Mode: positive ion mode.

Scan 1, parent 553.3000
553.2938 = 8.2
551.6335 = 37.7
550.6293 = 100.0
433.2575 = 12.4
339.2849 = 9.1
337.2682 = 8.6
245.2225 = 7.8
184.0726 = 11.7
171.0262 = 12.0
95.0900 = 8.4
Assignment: No confident formula. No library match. Eluted at 505 s.

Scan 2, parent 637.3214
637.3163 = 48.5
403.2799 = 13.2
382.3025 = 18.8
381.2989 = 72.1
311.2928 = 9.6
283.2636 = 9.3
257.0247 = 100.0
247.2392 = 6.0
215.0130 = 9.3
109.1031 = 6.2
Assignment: Formula candidates: C33H49O12+ (score 0.20, explains 86%). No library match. Eluted at 552 s.

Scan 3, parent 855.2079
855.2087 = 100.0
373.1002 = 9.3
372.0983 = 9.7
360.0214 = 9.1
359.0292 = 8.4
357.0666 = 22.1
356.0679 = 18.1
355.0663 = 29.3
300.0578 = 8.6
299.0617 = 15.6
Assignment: Reads as siloxane background ion. A better scan would help confirm this. Eluted at 669 s.

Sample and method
Source given for the study: food metagenome
Mass spectrometer: maXis
Material: food and beverage
Extract: ethanol
Method: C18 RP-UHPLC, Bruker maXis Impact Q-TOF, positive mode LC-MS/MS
Project: Global Foodomics dataset 3500
Keywords: food
Accession: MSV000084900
